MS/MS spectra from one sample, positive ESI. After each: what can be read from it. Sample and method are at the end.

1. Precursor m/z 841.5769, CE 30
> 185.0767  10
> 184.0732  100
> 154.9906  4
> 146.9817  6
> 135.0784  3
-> Tentative composition C46H83NO10P+. What was isolated is the M+1 isotope of that ion. (p = 0.83). RT = 458 s

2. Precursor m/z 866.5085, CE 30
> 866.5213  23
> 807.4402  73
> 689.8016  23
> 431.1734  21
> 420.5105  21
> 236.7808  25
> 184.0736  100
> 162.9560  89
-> Likely the lipid PC 40:9 (C48H78NO8P, [M+K]+). Another ion of the same compound would help confirm this. (p = 0.74). RT = 457 s.
Peak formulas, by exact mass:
  162.9560 C2H5KO4P+
  431.1734 C22H33KO4P+

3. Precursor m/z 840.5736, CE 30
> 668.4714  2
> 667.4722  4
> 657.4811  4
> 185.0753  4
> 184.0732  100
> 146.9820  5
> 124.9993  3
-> Tentative composition C46H83NO10P+. (p = 0.81) The spectrum may be mixed. RT = 457 s.
Candidates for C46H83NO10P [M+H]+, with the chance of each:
  0.04 CCCCCC=CCC1OC1CCCCCCCC(=O)OC(COC(=O)CCCCCCCCCCc1oc(CCC)c(C)c1C)COP(=O)(O)OCC[N+](C)(C)C
  0.04 CCCCCC=CCC1OC1CCCCCCCC(=O)OC(COC(=O)CCCCCCCCc1oc(CCCCC)c(C)c1C)COP(=O)(O)OCC[N+](C)(C)C
  0.04 CCCCCC=CCC1OC1CCCCCCCC(=O)OCC(COP(=O)(O)OCC[N+](C)(C)C)OC(=O)CCCCCCCCCCc1oc(CCC)c(C)c1C
  0.03 CCCCCC1OC1CC=CCCCCCCCC(=O)OCC(COP(=O)(O)OCC[N+](C)(C)C)OC(=O)CCCCCCCCCCc1oc(CCC)c(C)c1C
  0.85 not listed
Peak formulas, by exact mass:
  184.0732 C5H15NO4P+

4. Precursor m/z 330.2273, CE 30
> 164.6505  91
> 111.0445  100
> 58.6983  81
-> Tentative composition C17H32NO5+. A better scan would help confirm this. Some main peaks are unassigned, so the spectrum may be mixed. The spectrum may be mixed. RT = 458 s

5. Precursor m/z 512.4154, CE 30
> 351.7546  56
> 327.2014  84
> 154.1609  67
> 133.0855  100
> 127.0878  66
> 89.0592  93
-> C26H58NO8+; most likely C26H54O8 as [M+NH4]+. No structure assigned. (p = 0.88) The spectrum may be mixed. RT = 460 s.
Candidates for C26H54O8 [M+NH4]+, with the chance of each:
  0.30 Dodecylheptaglycol, CCCCCCCCCCCCOCCOCCOCCOCCOCCOCCOCCO
  0.05 CCCCCCCCCCC(C)OCCOCCOCCOCCOCCOCCOCCO (in silico)
  0.65 not listed
Peak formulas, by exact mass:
  89.0592 C4H9O2+
  133.0855 C6H13O3+
  327.2014 C14H31O8+

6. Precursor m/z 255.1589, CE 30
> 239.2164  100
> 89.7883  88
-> Tentative composition C14H23O4+. A better scan would help confirm this. Some main peaks are unassigned, so the spectrum may be mixed. The spectrum may be mixed. RT = 461 s

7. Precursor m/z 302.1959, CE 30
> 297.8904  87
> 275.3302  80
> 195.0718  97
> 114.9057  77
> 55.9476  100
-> Tentative composition C15H28NO5+. A better scan would help confirm this. Some main peaks are unassigned, so the spectrum may be mixed. RT = 458 s

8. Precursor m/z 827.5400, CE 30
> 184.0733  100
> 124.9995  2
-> Tentative composition C46H78NNaO8P+. What was isolated is the M+1 isotope of that ion. (p = 0.86). RT = 459 s

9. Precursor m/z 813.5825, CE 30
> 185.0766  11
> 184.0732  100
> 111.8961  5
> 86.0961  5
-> Tentative composition C45H83NO9P+. RT = 458 s

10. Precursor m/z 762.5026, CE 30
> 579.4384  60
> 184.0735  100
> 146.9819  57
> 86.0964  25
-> Composition C41H74NNaO8P+; not identified further. A better scan would help confirm this. (p = 0.93). RT = 460 s.
Peak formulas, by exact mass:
  86.0964 C5H12N+
  146.9819 C2H5NaO4P+

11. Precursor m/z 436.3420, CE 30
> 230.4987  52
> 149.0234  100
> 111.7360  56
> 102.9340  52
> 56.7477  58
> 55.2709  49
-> Tentative composition C26H46NO4+. A better scan would help confirm this. Some main peaks are unassigned, so the spectrum may be mixed. RT = 458 s

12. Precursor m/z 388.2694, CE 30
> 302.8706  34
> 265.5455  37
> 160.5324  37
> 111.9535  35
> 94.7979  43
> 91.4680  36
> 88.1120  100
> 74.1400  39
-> Tentative composition C20H38NO6+. A better scan would help confirm this. Some main peaks are unassigned, so the spectrum may be mixed. The spectrum may be mixed. RT = 458 s

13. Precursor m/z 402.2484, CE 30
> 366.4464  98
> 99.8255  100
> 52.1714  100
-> Tentative composition C20H36NO7+. Another ion of the same compound would help confirm this. Some main peaks are unassigned, so the spectrum may be mixed. RT = 458 s

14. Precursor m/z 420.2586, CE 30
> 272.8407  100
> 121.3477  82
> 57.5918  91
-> Tentative composition C20H38NO8+. A better scan would help confirm this. Some main peaks are unassigned, so the spectrum may be mixed. RT = 461 s

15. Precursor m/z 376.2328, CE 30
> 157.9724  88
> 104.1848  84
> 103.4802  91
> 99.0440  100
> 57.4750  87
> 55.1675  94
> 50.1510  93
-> Tentative composition C18H34NO7+. A better scan would help confirm this. Some main peaks are unassigned, so the spectrum may be mixed. The spectrum may be mixed. RT = 459 s

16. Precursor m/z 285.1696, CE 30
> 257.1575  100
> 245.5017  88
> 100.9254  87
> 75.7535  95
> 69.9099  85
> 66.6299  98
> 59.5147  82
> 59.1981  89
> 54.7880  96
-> Tentative composition C15H25O5+. Another ion of the same compound would help confirm this. Some main peaks are unassigned, so the spectrum may be mixed. RT = 461 s

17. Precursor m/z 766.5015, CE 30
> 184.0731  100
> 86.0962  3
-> A weak lead: PC 34:6;O, C42H72NO9P, [M+H]+. (p = 0.66) The spectrum may be mixed. RT = 460 s.
Peak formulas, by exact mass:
  184.0731 C5H15NO4P+

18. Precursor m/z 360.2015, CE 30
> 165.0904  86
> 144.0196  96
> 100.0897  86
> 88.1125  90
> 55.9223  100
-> Tentative composition C17H30NO7+. Another ion of the same compound would help confirm this. (p = 0.69) The spectrum may be mixed. RT = 461 s.
Peak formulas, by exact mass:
  88.1125 C5H14N+
  165.0904 C10H13O2+

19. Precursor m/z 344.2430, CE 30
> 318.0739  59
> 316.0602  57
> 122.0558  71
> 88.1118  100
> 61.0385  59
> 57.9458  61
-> Tentative composition C18H34NO5+. A better scan would help confirm this. Some main peaks are unassigned, so the spectrum may be mixed. The spectrum may be mixed. RT = 458 s

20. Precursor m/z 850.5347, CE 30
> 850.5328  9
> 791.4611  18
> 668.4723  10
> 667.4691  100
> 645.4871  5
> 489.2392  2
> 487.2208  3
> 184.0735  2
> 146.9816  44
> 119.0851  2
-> C48H78NNaO8P+; most likely C48H78NO8P as [M+Na]+. No structure assigned. (p = 0.88). RT = 460 s.
Peak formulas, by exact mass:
  146.9816 C2H5NaO4P+
  645.4871 C43H65O4+
  791.4611 C45H69NaO8P+ (C3H9N lost)
  850.5328 C48H78NNaO8P+ (precursor)

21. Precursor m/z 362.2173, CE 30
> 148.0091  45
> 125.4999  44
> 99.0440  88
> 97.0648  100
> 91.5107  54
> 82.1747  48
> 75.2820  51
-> Tentative composition C17H32NO7+. A better scan would help confirm this. Some main peaks are unassigned, so the spectrum may be mixed. RT = 461 s

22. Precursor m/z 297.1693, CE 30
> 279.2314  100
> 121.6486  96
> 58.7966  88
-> Tentative composition C16H25O5+. Another ion of the same compound would help confirm this. Some main peaks are unassigned, so the spectrum may be mixed. The spectrum may be mixed. RT = 458 s

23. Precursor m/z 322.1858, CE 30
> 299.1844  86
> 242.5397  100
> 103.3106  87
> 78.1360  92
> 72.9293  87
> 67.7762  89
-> Tentative composition C14H28NO7+. A better scan would help confirm this. Some main peaks are unassigned, so the spectrum may be mixed. RT = 461 s

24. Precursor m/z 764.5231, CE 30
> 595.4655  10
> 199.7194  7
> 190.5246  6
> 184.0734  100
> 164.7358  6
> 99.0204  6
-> Tentative composition C43H75NO8P+. (p = 0.85). RT = 459 s.
Peak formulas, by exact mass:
  99.0204 CH8O3P+
  184.0734 C5H15NO4P+

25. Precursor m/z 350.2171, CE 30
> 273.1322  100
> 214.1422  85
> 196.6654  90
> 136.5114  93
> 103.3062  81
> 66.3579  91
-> Tentative composition C16H32NO7+. Another ion of the same compound would help confirm this. Some main peaks are unassigned, so the spectrum may be mixed. RT = 458 s

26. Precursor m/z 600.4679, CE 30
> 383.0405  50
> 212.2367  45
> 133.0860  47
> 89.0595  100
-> Tentative composition C30H66NO10+. Likely class: Organooxygen compounds. (p = 0.68). RT = 457 s.
Peak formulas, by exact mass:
  89.0595 C4H9O2+
  133.0860 C6H13O3+
  212.2367 C14H30N+

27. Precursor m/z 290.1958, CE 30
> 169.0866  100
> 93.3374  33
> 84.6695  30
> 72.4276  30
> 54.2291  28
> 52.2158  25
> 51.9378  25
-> Tentative composition C14H28NO5+. A better scan would help confirm this. Some main peaks are unassigned, so the spectrum may be mixed. The spectrum may be mixed. RT = 458 s

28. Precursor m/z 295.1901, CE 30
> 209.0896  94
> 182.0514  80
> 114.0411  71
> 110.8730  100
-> Tentative composition C17H27O4+. A better scan would help confirm this. Some main peaks are unassigned, so the spectrum may be mixed. The spectrum may be mixed. RT = 458 s

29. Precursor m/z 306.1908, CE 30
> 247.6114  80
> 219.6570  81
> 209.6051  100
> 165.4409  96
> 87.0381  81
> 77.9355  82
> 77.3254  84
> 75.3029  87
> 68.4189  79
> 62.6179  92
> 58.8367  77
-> Tentative composition C14H28NO6+. A better scan would help confirm this. Some main peaks are unassigned, so the spectrum may be mixed. RT = 461 s

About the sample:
Organism: Caenorhabditis elegans
Instrument: Thermo Orbitrap ID-X Tribrid
Medium: NGM plates with OP50, 51 mM NaCl
Time: day 1 adult
Genotype: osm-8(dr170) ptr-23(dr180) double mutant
Method: positive mode lipidomics, C18
Material: whole worms (day 1 adults)
Sample: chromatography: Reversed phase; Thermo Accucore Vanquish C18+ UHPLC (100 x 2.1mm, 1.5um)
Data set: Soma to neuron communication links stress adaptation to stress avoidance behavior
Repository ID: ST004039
